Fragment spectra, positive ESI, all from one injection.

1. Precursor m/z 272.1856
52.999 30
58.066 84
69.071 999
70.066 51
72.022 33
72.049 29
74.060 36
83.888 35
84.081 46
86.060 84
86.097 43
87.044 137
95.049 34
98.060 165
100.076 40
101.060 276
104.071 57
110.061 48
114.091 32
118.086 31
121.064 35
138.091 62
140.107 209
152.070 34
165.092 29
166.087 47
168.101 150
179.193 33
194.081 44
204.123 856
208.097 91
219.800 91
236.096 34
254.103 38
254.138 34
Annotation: Tentative composition C14H26NO4+. Observed at 2.1 min.
Peak assignments: 58.066 C3H8N+; 69.071 C5H9+; 70.066 C4H8N+; 84.081 C5H10N+ (C9H16O4 lost); 86.060 C4H8NO+ (C10H18O3 lost); 86.097 C5H12N+ (C9H14O4 lost); 87.044 C4H7O2+ (C10H19NO2 lost); 98.060 C5H8NO+ (C9H18O3 lost); 101.060 C5H9O2+ (C9H17NO2 lost); 104.071 C4H10NO2+ (C10H16O2 lost); 110.061 C6H8NO+ (C8H18O3 lost); 138.091 C8H12NO+ (C6H14O3 lost); 140.107 C8H14NO+ (C6H12O3 lost); 204.123 C9H18NO4+ (C5H8 lost)

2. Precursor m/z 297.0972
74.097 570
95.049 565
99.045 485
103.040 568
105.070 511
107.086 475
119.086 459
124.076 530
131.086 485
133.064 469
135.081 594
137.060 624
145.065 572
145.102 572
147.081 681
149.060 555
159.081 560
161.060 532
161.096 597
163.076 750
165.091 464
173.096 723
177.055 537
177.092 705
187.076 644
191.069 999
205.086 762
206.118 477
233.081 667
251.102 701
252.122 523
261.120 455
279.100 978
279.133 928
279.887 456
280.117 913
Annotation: Ion C14H17O7+, likely [M+H]+ of C14H16O7; structure open. This scan alone may not settle the call. Observed at 2.1 min.
Peak assignments: 95.049 C6H7O+; 99.045 C5H7O2+ (C9H10O5 lost); 103.040 C4H7O3+ (C10H10O4 lost); 105.070 C8H9+ (C6H8O7 lost); 107.086 C8H11+ (C6H6O7 lost); 119.086 C9H11+ (C5H6O7 lost); 131.086 C10H11+ (C4H6O7 lost); 133.064 C9H9O+ (C5H8O6 lost); 135.081 C9H11O+ (C5H6O6 lost); 137.060 C8H9O2+ (C6H8O5 lost); 145.065 C10H9O+ (C4H8O6 lost); 145.102 C11H13+ (C3H4O7 lost); 147.081 C10H11O+ (C4H6O6 lost); 149.060 C9H9O2+ (C5H8O5 lost); 159.081 C11H11O+ (C3H6O6 lost); 161.060 C10H9O2+ (C4H8O5 lost); 161.096 C11H13O+ (C3H4O6 lost); 163.076 C10H11O2+ (C4H6O5 lost); 165.091 C10H13O2+ (C4H4O5 lost); 173.096 C12H13O+ (C2H4O6 lost); 177.055 C10H9O3+ (C4H8O4 lost); 177.092 C11H13O2+ (C3H4O5 lost); 187.076 C12H11O2+ (C2H6O5 lost); 205.086 C12H13O3+ (C2H4O4 lost); 233.081 C13H13O4+ (CH2O2 + H2O lost)

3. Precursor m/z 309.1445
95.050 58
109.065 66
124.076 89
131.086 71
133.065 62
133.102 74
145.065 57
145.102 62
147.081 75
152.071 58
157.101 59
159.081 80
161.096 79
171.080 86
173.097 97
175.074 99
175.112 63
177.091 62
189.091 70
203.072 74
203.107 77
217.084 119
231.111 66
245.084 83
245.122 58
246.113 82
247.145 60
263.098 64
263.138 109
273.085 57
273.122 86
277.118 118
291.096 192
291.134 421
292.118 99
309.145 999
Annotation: Ion C15H21N2O5+, likely [M+H]+ of C15H20N2O5; structure open. Observed at 2.2 min.
Peak assignments: 95.050 C6H7O+; 109.065 C7H9O+; 124.076 C7H10NO+ (C8H11NO4 lost); 131.086 C10H11+ (C5H10N2O5 lost); 133.065 C9H9O+ (C6H12N2O4 lost); 133.102 C10H13+ (C5H8N2O5 lost); 145.065 C10H9O+ (C5H12N2O4 lost); 145.102 C11H13+ (C4H8N2O5 lost); 147.081 C10H11O+ (C5H10N2O4 lost); 152.071 C8H10NO2+ (C7H11NO3 lost); 157.101 C12H13+ (C3H8N2O5 lost); 159.081 C11H11O+ (C4H10N2O4 lost); 161.096 C11H13O+ (C4H8N2O4 lost); 171.080 C12H11O+ (C3H10N2O4 lost); 173.097 C12H13O+ (C3H8N2O4 lost); 175.112 C12H15O+ (C3H6N2O4 lost); 177.091 C11H13O2+ (C4H8N2O3 lost); 189.091 C12H13O2+ (C3H8N2O3 lost); 203.107 C13H15O2+ (C2H6N2O3 lost); 246.113 C14H16NO3+ (CH5NO2 lost); 247.145 C14H19N2O2+ (CH2O3 lost); 277.118 C14H17N2O4+ (CH4O lost); 291.134 C15H19N2O4+ (H2O lost); 309.145 C15H21N2O5+ precursor

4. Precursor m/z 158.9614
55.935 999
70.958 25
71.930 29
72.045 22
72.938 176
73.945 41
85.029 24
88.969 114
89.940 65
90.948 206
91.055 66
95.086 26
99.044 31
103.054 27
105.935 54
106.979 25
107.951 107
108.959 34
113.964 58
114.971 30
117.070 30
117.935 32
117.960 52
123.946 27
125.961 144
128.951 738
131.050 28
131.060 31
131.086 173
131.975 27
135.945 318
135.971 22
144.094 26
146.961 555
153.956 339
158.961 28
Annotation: Likely inorganic or metal-containing ion. Observed at 2.2 min.

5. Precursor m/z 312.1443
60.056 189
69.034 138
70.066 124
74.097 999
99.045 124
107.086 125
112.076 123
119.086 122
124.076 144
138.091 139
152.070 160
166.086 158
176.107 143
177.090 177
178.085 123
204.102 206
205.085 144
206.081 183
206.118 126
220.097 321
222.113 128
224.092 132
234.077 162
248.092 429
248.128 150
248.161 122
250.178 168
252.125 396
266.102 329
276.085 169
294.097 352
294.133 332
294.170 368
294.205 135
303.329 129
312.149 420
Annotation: Ion C15H22NO6+, likely [M+H]+ of C15H21NO6; structure open. Observed at 2.2 min.
Peak assignments: 69.034 C4H5O+; 70.066 C4H8N+; 74.097 C4H12N+; 99.045 C5H7O2+; 107.086 C8H11+; 112.076 C6H10NO+; 119.086 C9H11+ (C6H11NO6 lost); 124.076 C7H10NO+ (C8H12O5 lost); 138.091 C8H12NO+ (C7H10O5 lost); 166.086 C9H12NO2+ (C6H10O4 lost); 176.107 C11H14NO+ (C4H8O5 lost); 204.102 C12H14NO2+ (C3H8O4 lost); 206.081 C11H12NO3+ (C4H10O3 lost); 206.118 C12H16NO2+ (C3H6O4 lost); 220.097 C12H14NO3+ (C3H8O3 lost); 222.113 C12H16NO3+ (C3H6O3 lost); 224.092 C11H14NO4+ (C4H8O2 lost); 234.077 C12H12NO4+ (C3H10O2 lost); 248.092 C13H14NO4+ (C2H8O2 lost); 248.128 C14H18NO3+ (CH2O2 + H2O lost); 252.125 C13H18NO4+ (C2H4O2 lost); 266.102 C13H16NO5+ (C2H6O lost); 312.149 C15H22NO6+ precursor

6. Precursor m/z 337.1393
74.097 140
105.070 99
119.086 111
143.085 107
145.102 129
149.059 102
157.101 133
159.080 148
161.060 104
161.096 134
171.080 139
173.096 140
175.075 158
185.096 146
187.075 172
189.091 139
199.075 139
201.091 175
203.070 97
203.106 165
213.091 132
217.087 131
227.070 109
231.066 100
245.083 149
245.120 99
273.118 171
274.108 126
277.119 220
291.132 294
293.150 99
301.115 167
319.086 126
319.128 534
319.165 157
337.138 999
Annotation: Losses from the precursor: CO2 to 293.150, C2H4O2 to 277.119. Fragments with one fitting formula: 173.096 C12H13O+, 159.080 C11H11O+, 157.101 C12H13+, 145.102 C11H13+, 119.086 C9H11+, 105.070 C8H9+, 74.097 C4H12N+. Observed at 2.2 min.

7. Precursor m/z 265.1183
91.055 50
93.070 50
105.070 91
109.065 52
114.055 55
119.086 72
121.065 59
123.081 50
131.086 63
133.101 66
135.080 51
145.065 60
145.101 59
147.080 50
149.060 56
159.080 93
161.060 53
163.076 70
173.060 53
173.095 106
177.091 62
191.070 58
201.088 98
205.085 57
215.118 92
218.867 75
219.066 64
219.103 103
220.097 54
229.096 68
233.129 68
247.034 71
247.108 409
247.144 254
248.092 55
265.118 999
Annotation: Ion C13H17N2O4+, likely [M+H]+ of C13H16N2O4; structure open. Observed at 2.2 min.
Peak assignments: 91.055 C7H7+ (C6H10N2O4 lost); 93.070 C7H9+ (C6H8N2O4 lost); 105.070 C8H9+ (C5H8N2O4 lost); 109.065 C7H9O+ (C6H8N2O3 lost); 114.055 C5H8NO2+ (C8H9NO2 lost); 119.086 C9H11+ (C4H6N2O4 lost); 121.065 C8H9O+ (C5H8N2O3 lost); 123.081 C8H11O+ (C5H6N2O3 lost); 131.086 C10H11+ (C3H6N2O4 lost); 133.101 C10H13+ (C3H4N2O4 lost); 135.080 C9H11O+ (C4H6N2O3 lost); 145.065 C10H9O+ (C3H8N2O3 lost); 145.101 C11H13+ (C2H4N2O4 lost); 147.080 C10H11O+ (C3H6N2O3 lost); 149.060 C9H9O2+ (C4H8N2O2 lost); 159.080 C11H11O+ (C2H6N2O3 lost); 161.060 C10H9O2+ (C3H8N2O2 lost); 163.076 C10H11O2+ (C3H6N2O2 lost); 173.060 C11H9O2+ (C2H8N2O2 lost); 177.091 C11H13O2+ (C2H4N2O2 lost); 201.088 C8H13N2O4+ (C5H4 lost); 219.066 C12H11O4+ (CH6N2 lost); 220.097 C12H14NO3+ (CH3NO lost); 247.108 C13H15N2O3+ (H2O lost); 248.092 C13H14NO4+ (NH3 lost); 265.118 C13H17N2O4+ precursor

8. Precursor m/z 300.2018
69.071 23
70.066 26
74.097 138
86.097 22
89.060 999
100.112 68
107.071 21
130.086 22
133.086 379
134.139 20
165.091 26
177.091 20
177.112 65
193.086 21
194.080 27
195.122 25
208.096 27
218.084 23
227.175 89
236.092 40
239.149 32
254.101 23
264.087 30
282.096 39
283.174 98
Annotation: Likely Hexaethylene glycol, OCCOCCOCCOCCOCCOCCO (C12H26O7, [M+NH4]+). Likely class: Organooxygen compounds. Observed at 2.2 min.
Possible structures for C12H26O7 [M+NH4]+ (probability): Hexaethylene glycol, OCCOCCOCCOCCOCCOCCO: 0.90; something else: 0.10
Peak assignments: 89.060 C4H9O2+ (*CCOCCO); 133.086 C6H13O3+ (*CCOCCOCCO)

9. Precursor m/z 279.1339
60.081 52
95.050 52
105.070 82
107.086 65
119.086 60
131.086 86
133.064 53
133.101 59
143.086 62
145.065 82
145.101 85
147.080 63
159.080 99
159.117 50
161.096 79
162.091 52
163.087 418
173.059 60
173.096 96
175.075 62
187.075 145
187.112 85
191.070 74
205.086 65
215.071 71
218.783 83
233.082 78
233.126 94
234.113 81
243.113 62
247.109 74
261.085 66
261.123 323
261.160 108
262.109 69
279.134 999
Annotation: Tentative composition C14H19N2O4+. Observed at 2.2 min.
Peak assignments: 60.081 C3H10N+; 95.050 C6H7O+ (C8H12N2O3 lost); 105.070 C8H9+ (C6H10N2O4 lost); 107.086 C8H11+ (C6H8N2O4 lost); 119.086 C9H11+ (C5H8N2O4 lost); 131.086 C10H11+ (C4H8N2O4 lost); 133.064 C9H9O+ (C5H10N2O3 lost); 133.101 C10H13+ (C4H6N2O4 lost); 143.086 C11H11+ (C3H8N2O4 lost); 145.065 C10H9O+ (C4H10N2O3 lost); 145.101 C11H13+ (C3H6N2O4 lost); 147.080 C10H11O+ (C4H8N2O3 lost); 159.117 C12H15+ (C2H4N2O4 lost); 161.096 C11H13O+ (C3H6N2O3 lost); 163.087 C9H11N2O+ (C5H8O3 lost); 173.059 C11H9O2+ (C3H10N2O2 lost); 173.096 C12H13O+ (C2H6N2O3 lost); 175.075 C11H11O2+ (C3H8N2O2 lost); 187.075 C12H11O2+ (C2H8N2O2 lost); 187.112 C13H15O+ (CH4N2O3 lost); 191.070 C11H11O3+ (C3H8N2O lost); 205.086 C12H13O3+ (C2H6N2O lost); 215.071 C13H11O3+ (CH8N2O lost); 233.082 C13H13O4+ (CH6N2 lost); 234.113 C13H16NO3+ (CH3NO lost); 243.113 C14H15N2O2+ (2 H2O lost); 247.109 C13H15N2O3+ (CH4O lost); 262.109 C14H16NO4+ (NH3 lost); 279.134 C14H19N2O4+ precursor

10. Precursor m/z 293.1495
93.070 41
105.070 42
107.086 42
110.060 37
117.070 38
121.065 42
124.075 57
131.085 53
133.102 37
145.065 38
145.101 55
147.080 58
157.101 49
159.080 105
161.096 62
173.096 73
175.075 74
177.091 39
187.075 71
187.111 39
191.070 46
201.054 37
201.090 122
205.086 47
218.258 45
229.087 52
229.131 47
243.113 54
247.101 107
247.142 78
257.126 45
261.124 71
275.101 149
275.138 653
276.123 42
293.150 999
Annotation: Tentative composition C15H21N2O4+. Observed at 2.3 min.

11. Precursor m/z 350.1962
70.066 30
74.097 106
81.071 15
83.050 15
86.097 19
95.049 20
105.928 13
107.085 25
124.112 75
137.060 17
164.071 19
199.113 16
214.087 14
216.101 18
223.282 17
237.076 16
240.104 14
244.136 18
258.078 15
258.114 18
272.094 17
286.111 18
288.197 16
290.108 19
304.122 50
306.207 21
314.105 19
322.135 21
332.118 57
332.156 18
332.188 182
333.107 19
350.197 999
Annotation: Tentative composition C19H28NO5+. This scan alone may not settle the call. Observed at 2.3 min.

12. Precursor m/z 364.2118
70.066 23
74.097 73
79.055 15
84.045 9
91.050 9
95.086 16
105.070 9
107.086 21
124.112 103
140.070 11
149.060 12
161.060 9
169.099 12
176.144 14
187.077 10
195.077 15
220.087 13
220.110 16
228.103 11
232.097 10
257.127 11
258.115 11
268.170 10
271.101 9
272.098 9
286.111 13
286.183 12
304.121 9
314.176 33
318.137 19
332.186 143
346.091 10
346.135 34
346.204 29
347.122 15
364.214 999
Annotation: Ion C20H30NO5+, likely [M+H]+ of C20H29NO5; structure open. Observed at 2.3 min.
Peak assignments: 70.066 C4H8N+; 74.097 C4H12N+; 79.055 C6H7+; 84.045 C4H6NO+; 95.086 C7H11+; 105.070 C8H9+; 107.086 C8H11+; 124.112 C8H14N+; 140.070 C7H10NO2+; 149.060 C9H9O2+; 161.060 C10H9O2+; 176.144 C12H18N+ (C8H12O5 lost); 220.110 C13H16O3+•; 232.097 C13H14NO3+ (C7H16O2 lost); 268.170 C18H22NO+ (C2H8O4 lost); 314.176 C19H24NO3+ (CH6O2 lost); 332.186 C19H26NO4+ (CH4O lost); 364.214 C20H30NO5+ precursor

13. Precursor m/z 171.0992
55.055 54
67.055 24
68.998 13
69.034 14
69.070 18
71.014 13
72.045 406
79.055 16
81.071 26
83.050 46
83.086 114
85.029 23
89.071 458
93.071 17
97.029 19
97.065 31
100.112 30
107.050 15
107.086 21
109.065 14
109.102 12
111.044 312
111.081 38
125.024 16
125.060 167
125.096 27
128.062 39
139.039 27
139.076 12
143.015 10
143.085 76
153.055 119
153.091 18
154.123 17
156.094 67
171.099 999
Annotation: Fragments with one fitting formula: 125.060 C7H9O2+, 111.044 C6H7O2+, 97.065 C6H9O+. Observed at 2.3 min.

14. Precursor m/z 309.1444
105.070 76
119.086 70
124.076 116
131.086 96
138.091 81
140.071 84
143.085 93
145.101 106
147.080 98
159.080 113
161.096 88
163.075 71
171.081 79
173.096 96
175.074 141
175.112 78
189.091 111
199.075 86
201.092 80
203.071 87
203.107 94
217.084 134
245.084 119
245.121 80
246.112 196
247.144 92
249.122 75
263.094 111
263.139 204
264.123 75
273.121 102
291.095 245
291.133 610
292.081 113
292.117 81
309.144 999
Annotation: Ion formula C15H21N2O5+; adduct and structure open. Observed at 2.3 min.
Peak assignments: 105.070 C8H9+; 119.086 C9H11+ (C6H10N2O5 lost); 124.076 C7H10NO+ (C8H11NO4 lost); 131.086 C10H11+ (C5H10N2O5 lost); 138.091 C8H12NO+ (C7H9NO4 lost); 140.071 C7H10NO2+ (C8H11NO3 lost); 143.085 C11H11+ (C4H10N2O5 lost); 145.101 C11H13+ (C4H8N2O5 lost); 147.080 C10H11O+ (C5H10N2O4 lost); 161.096 C11H13O+ (C4H8N2O4 lost); 171.081 C12H11O+ (C3H10N2O4 lost); 173.096 C12H13O+ (C3H8N2O4 lost); 175.112 C12H15O+ (C3H6N2O4 lost); 189.091 C12H13O2+ (C3H8N2O3 lost); 199.075 C13H11O2+ (C2H10N2O3 lost); 201.092 C13H13O2+ (C2H8N2O3 lost); 203.071 C12H11O3+ (C3H10N2O2 lost); 203.107 C13H15O2+ (C2H6N2O3 lost); 246.112 C14H16NO3+ (CH5NO2 lost); 247.144 C14H19N2O2+ (CH2O3 lost); 263.139 C14H19N2O3+ (CH2O2 lost); 264.123 C14H18NO4+ (CH3NO lost); 309.144 C15H21N2O5+ precursor

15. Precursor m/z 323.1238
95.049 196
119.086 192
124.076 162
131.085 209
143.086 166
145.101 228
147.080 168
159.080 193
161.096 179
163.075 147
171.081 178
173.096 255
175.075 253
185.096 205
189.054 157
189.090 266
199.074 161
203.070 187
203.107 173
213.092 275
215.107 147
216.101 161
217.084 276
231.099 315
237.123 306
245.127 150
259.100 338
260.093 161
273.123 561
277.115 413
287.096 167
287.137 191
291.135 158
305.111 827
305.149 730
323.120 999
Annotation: Losses from the precursor: C3H2O3 to 237.123. Fragments with one fitting formula: 171.081 C12H11O+, 143.086 C11H11+, 131.085 C10H11+, 119.086 C9H11+, 95.049 C6H7O+. Observed at 2.4 min.

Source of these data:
Source given for the study: environmental samples
Mass spectrometer: Q Exactive HF
Preparation in this study: Seawater extracted on PPL solid phase cartridges; algal tissue extracts; LC-MS/MS on Q Exactive HF.
Study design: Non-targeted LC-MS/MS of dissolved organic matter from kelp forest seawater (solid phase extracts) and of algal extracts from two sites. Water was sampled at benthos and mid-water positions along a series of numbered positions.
Sample metadata: setting: kelp forest site 2; extract: PPL solid phase extraction; water position: Mid_water; material: seawater dissolved organic matter
Study: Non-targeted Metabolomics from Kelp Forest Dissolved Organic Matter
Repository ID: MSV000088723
